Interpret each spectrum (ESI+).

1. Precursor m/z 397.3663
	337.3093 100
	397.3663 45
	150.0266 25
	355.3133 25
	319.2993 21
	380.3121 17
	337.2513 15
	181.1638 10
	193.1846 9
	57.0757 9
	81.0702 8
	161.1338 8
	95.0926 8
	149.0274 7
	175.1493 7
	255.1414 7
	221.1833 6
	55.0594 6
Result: Ion formula probably C25H49O3+. Confidence 0.80. Observed at 1.2 min.
Peaks:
- m/z 397.3663 C25H49O3+ (precursor)
- m/z 337.3093 C22H41O2+ loss of C3H8O
- m/z 319.2993 C22H39O+ loss of C3H10O2
- m/z 175.1493 C13H19+
- m/z 81.0702 C6H9+
Structure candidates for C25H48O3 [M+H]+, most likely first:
- CCCCCCCCC(CCC1CCC2OC2C1)C(C)(OCCC)OCCC: 6%
- 3-(4,4-dipropoxytridecyl)-7-oxabicyclo[4.1.0]heptane, CCCCCCCCCC(CCCC1CCC2OC2C1)(OCCC)OCCC: 4%
- CCCCCCCCC(CCC1CCC2OC2C1)C(C)(OC(C)C)OC(C)C: 3%
- something else: 87%

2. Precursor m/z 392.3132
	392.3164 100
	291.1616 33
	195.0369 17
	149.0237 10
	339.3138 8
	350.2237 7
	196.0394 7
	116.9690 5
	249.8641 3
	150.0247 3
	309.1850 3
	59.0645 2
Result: The ion is C22H43NNaO3+. This ion alone may not settle the call. Observed at 1.3 min.

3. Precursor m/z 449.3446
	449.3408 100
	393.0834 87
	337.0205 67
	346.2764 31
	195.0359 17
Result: Ion formula probably C27H46NO4+. What was isolated is the M+1 isotope of that ion. Observed at 1.3 min.

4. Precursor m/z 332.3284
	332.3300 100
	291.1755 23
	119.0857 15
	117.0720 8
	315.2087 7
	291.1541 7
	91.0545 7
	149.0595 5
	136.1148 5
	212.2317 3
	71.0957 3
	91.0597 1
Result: By mass alone: 119.0857 C9H11+, 91.0545 C7H7+. No confident formula. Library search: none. Observed at 1.3 min.

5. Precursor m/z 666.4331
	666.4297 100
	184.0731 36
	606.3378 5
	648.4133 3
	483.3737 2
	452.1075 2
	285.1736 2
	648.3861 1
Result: Formula candidates: C33H65NO10P+, score 0.35. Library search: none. Observed at 1.5 min.

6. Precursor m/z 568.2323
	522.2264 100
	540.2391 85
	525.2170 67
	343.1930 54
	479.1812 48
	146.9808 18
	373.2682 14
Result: Mass differences fit CO to 540.2391, CH2O2 to 522.2264. No confident formula. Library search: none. Observed at 1.5 min.

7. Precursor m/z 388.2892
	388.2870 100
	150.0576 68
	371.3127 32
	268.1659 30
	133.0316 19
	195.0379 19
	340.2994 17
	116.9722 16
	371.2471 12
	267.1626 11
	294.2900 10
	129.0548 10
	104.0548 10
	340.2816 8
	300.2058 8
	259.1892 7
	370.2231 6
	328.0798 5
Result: Ion formula probably C21H42NO3S+. This scan alone may not settle the call. Observed at 1.5 min.

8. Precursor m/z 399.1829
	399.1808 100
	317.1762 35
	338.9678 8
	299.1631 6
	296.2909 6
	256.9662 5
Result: Formula candidates: C20H31O6S+, score 0.22. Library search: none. Observed at 1.5 min.

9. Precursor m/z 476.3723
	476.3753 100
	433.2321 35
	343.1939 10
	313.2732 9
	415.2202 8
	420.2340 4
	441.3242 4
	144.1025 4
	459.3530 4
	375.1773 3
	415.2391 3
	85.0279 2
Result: By mass alone: 144.1025 C7H14NO2+, 85.0279 C4H5O2+. No confident formula. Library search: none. Observed at 1.8 min.

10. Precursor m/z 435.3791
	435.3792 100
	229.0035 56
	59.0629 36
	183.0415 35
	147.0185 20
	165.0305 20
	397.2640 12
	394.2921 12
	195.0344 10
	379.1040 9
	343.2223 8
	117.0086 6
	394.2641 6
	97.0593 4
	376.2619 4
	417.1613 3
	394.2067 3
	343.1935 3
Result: The ion is C23H51N2O5+. This ion alone may not settle the call. Observed at 1.8 min.

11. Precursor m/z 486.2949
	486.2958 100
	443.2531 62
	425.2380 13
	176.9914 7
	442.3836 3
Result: Ion formula probably C23H46NNaO6P+. This ion alone may not settle the call. Confidence 0.82. Observed at 2.2 min.
Peaks:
- m/z 486.2958 C23H46NNaO6P+ (precursor)
- m/z 443.2531 C21H41NaO6P+ loss of C2H5N

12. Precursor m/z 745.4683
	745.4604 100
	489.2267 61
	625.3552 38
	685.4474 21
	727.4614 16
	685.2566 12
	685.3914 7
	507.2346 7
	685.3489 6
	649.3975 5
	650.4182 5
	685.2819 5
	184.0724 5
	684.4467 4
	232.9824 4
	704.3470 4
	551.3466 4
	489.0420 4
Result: Mass differences fit H2O to 727.4614, C2H4O2 to 685.4474. No confident formula. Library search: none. Observed at 2.3 min.

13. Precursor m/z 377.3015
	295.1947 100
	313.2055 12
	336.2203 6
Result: Ion formula probably C20H37N6O+. Much of the strong signal is not assigned to this ion. Observed at 2.3 min.

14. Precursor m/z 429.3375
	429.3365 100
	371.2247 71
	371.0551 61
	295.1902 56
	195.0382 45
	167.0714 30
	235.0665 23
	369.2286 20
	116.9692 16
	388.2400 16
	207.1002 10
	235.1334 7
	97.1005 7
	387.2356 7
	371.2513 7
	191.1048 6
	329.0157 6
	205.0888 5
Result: By mass alone: 167.0714 C9H11O3+, 97.1005 C7H13+. No confident formula. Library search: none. Observed at 2.5 min.

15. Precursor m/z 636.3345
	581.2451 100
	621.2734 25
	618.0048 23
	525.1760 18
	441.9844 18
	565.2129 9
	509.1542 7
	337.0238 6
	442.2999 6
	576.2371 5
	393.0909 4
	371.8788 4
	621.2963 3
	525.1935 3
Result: Ion formula probably C29H46N7O9+. This spectrum alone may not be enough to confirm it. Much of the strong signal is not assigned to this ion. Observed at 2.7 min.

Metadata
Organism listed for the study: Homo sapiens/Rattus norvegicus
Method: QTOF positive mode
Project: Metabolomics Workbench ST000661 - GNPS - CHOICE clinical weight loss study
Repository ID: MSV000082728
